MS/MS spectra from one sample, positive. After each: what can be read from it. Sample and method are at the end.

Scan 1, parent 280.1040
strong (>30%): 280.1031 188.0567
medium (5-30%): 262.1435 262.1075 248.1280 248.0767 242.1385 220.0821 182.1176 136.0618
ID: Small ions: 136.0618 C5H6N5+. Formula: undetermined. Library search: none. Retention time: 2.9 min.

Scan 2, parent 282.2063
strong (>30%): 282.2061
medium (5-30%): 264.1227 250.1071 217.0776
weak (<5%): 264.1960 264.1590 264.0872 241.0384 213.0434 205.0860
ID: Best ion formula, uncertain: C16H28NO3+. This ion alone may not settle the call. Retention time: 2.9 min.

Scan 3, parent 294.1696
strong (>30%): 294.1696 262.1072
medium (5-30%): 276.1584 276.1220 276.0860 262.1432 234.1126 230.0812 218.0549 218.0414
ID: Best ion formula, uncertain: C16H24NO4+. Retention time: 2.9 min.

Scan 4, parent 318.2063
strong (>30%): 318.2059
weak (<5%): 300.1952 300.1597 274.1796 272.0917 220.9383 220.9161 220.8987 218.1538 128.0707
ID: Composition C19H28NO3+; not identified further. Retention time: 2.9 min.

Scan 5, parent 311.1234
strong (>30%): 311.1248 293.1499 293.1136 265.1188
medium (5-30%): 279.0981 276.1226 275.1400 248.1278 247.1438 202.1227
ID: Best ion formula, uncertain: C14H19N2O6+. Retention time: 3.0 min.

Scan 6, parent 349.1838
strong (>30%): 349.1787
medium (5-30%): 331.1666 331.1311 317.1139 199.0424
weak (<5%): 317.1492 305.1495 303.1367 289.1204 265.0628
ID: Formula: undetermined. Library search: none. Retention time: 3.0 min.

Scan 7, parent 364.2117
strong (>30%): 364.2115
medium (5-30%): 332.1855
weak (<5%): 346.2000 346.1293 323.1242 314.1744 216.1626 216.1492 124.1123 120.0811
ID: Likely formula C20H29NO5 ([M+H]+, ion C20H30NO5+). Retention time: 3.0 min.
Annotated peaks: 120.0811 C8H10N+ | 124.1123 C8H14N+ | 332.1855 C19H26NO4+ | 364.2115 precursor

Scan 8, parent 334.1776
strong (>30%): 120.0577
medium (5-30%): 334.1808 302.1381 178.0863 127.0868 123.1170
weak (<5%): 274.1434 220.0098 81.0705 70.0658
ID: Tentative formulas, best first: C15H29NO5P+ 0.60. Assuming C15H29NO5P+: peaks explained: 178.0863 C10H12NO2+, 123.1170 C9H15+, 81.0705 C6H9+, 70.0658 C4H8N+. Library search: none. Retention time: 3.0 min.

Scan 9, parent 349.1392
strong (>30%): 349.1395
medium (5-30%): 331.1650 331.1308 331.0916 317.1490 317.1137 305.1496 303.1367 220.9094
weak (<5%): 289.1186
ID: Likely formula C17H20N2O6 ([M+H]+, ion C17H21N2O6+). Retention time: 3.0 min.

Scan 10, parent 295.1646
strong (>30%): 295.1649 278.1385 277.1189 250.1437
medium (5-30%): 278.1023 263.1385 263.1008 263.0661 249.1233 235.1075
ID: Best ion formula, uncertain: C15H23N2O4+. Retention time: 3.1 min.
Annotated peaks: 235.1075 C12H15N2O3+ | 249.1233 C13H17N2O3+ | 250.1437 C14H20NO3+ | 278.1385 C15H20NO4+ | 295.1649 precursor

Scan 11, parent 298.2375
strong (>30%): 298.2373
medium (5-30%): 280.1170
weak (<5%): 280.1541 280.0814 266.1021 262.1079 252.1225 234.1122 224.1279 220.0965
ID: Formula: undetermined. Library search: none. Retention time: 3.1 min.

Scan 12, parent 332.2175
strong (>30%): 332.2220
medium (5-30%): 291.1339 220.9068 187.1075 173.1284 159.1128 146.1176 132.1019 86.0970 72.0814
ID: Small ions: 173.1284 C8H17N2O2+, 159.1128 C7H15N2O2+, 146.1176 C7H16NO2+, 132.1019 C6H14NO2+, 86.0970 C5H12N+, 72.0814 C4H10N+. Formula: undetermined. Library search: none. Retention time: 3.1 min.

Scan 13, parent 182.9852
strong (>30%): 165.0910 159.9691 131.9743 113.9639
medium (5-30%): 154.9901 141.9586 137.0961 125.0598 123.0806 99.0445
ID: Reads as iron adduct ion (FeC5H7N2O2+). Retention time: 3.1 min.

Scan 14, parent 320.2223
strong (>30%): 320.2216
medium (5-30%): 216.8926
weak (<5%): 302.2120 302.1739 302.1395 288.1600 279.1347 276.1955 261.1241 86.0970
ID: Best ion formula, uncertain: C19H30NO3+. Retention time: 3.1 min.

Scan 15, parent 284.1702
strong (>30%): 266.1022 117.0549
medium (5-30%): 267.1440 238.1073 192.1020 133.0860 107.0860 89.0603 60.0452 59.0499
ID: Likely formula C11H22O7 ([M+NH4]+, ion C11H26NO7+). Retention time: 3.1 min.

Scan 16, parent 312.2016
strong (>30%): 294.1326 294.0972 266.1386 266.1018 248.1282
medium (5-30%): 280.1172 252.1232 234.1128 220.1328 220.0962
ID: Best ion formula, uncertain: C13H30NO7+. The call may need more than this one scan. Retention time: 3.1 min.

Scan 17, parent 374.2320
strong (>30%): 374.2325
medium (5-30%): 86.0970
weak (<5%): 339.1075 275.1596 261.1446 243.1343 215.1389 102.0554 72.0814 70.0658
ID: Best ion formula, uncertain: C22H32NO4+. Retention time: 3.2 min.

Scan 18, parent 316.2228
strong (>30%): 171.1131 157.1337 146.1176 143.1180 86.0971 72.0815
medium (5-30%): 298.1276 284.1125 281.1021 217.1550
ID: Best ion formula, uncertain: C15H30N3O4+. Retention time: 3.2 min.
Annotated peaks: 72.0815 C4H10N+ | 86.0971 C5H12N+ | 143.1180 C7H15N2O+ | 146.1176 C7H16NO2+ | 157.1337 C8H17N2O+ | 171.1131 C8H15N2O2+ | 217.1550 C10H21N2O3+

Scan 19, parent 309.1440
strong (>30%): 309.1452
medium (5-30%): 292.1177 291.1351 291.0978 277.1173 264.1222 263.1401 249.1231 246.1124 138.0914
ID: Best ion formula, uncertain: C15H21N2O5+. Retention time: 3.2 min.
Annotated peaks: 138.0914 C8H12NO+ | 246.1124 C14H16NO3+ | 249.1231 C13H17N2O3+ | 263.1401 C14H19N2O3+ | 291.1351 C15H19N2O4+ | 292.1177 C15H18NO5+ | 309.1452 precursor

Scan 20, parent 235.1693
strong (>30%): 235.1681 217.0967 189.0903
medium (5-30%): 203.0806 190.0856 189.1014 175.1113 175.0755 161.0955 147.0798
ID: Best ion formula, uncertain: C15H23O2+. Retention time: 3.2 min.

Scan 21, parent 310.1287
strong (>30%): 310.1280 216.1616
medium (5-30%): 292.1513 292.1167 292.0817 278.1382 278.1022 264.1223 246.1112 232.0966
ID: Likely formula C15H19NO6 ([M+H]+, ion C15H20NO6+). Retention time: 3.2 min.

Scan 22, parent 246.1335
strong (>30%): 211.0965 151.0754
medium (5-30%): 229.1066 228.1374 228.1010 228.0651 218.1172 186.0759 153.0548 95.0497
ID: Best ion formula, uncertain: C11H20NO5+. This scan alone may not settle the call. Retention time: 3.2 min.
Annotated peaks: 95.0497 C6H7O+ | 151.0754 C9H11O2+ | 153.0548 C8H9O3+ | 186.0759 C8H12NO4+ | 211.0965 C11H15O4+ | 229.1066 C11H17O5+

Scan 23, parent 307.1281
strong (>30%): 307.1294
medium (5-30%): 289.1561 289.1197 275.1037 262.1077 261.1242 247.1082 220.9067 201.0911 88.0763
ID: Composition C15H19N2O5+; not identified further. This scan alone may not settle the call. Retention time: 3.3 min.
Annotated peaks: 88.0763 C4H10NO+ | 201.0911 C13H13O2+ | 247.1082 C13H15N2O3+ | 261.1242 C14H17N2O3+ | 262.1077 C14H16NO4+ | 275.1037 C14H15N2O4+ | 289.1197 C15H17N2O4+ | 307.1294 precursor

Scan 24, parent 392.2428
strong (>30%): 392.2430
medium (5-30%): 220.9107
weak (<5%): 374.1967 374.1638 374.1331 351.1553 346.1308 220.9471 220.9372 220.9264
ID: Best ion formula, uncertain: C22H34NO5+. Retention time: 3.3 min.

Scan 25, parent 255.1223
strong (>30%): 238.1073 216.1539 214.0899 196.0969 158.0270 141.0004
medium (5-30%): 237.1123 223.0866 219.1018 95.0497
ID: Best ion formula, uncertain: C13H19O5+. The call may need more than this one scan. Much of the strong signal is not assigned to this ion. Retention time: 3.3 min.

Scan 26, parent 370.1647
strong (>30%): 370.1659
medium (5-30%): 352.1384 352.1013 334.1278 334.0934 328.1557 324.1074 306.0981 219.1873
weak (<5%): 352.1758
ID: Neutral losses: C2H2O to 328.1557. Formula: undetermined. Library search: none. Retention time: 3.3 min.

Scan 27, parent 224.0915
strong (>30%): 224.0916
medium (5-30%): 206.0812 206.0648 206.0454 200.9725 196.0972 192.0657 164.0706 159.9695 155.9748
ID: Likely formula C11H13NO4 ([M+H]+, ion C11H14NO4+). Retention time: 3.3 min.

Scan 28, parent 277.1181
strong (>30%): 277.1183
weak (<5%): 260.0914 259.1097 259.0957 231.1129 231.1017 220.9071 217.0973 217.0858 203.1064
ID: Likely formula C14H16N2O4 ([M+H]+, ion C14H17N2O4+). Retention time: 3.3 min.
Annotated peaks: 203.1064 C13H15O2+ | 217.0858 C13H13O3+ | 217.0973 C12H13N2O2+ | 231.1129 C13H15N2O2+ | 260.0914 C14H14NO4+ | 277.1183 precursor

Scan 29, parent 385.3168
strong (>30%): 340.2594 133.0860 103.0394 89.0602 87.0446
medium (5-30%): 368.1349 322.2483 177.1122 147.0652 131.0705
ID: Neutral losses: C2H7N to 340.2594. Small ions: 133.0860 C6H13O3+, 131.0705 C6H11O3+, 103.0394 C4H7O3+, 89.0602 C4H9O2+, 87.0446 C4H7O2+. Formula: undetermined. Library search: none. Retention time: 3.4 min.

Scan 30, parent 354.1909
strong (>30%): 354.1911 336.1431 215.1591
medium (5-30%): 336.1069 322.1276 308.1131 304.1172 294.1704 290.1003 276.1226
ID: Best ion formula, uncertain: C18H28NO6+. Retention time: 3.4 min.

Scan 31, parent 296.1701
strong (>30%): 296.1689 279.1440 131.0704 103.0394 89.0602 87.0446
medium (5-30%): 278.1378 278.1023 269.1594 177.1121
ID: [M+NH4]+ of C12H22O7; best candidate, uncertain: 1,4,7,10,13,16-hexaoxacyclooctadecan-2-one, O=C1COCCOCCOCCOCCOCCO1. Retention time: 3.4 min.
Ranked candidates for C12H22O7 [M+NH4]+: 1,4,7,10,13,16-hexaoxacyclooctadecan-2-one, O=C1COCCOCCOCCOCCOCCO1 63% | none of these 37%
Annotated peaks: 87.0446 C4H7O2+ | 89.0602 C4H9O2+ | 103.0394 C4H7O3+ | 131.0704 C6H11O3+ | 177.1121 C8H17O4+ | 269.1594 C11H25O7+ | 279.1440 C12H23O7+ | 296.1689 precursor

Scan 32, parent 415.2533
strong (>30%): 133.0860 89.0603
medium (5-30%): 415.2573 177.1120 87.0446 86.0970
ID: Likely Nonaethylene glycol, OCCOCCOCCOCCOCCOCCOCCOCCOCCO (C18H38O10, [M+H]+). Likely class: Organooxygen compounds. Retention time: 3.4 min.
Ranked candidates for C18H38O10 [M+H]+: Nonaethylene glycol, OCCOCCOCCOCCOCCOCCOCCOCCOCCO 89% | none of these 11%
Annotated peaks: 87.0446 C4H7O2+ | 89.0603 C4H9O2+ (piece *CCOCCO) | 133.0860 C6H13O3+ (piece *CCOCCOCCO) | 177.1120 C8H17O4+ (piece *CCOCCOCCOCCO) | 415.2573 precursor

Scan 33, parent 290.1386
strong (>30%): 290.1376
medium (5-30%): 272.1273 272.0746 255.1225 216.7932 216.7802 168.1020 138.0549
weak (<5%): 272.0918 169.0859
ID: Small ions: 138.0549 C7H8NO2+. Formula: undetermined. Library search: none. Retention time: 3.5 min.

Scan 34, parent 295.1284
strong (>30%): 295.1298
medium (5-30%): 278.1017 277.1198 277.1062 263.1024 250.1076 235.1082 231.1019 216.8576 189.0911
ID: Composition C14H19N2O5+; not identified further. Retention time: 3.5 min.
Annotated peaks: 189.0911 C12H13O2+ | 235.1082 C12H15N2O3+ | 250.1076 C13H16NO4+ | 263.1024 C13H15N2O4+ | 277.1198 C14H17N2O4+ | 295.1298 precursor

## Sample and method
Organism listed for the study: Synechococcus and Environmental
MS platform: Q-Exactive HF
Preparation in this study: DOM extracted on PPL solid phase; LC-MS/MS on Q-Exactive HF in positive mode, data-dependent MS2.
Method: Q-Exactive HF, positive mode, MS2
Title: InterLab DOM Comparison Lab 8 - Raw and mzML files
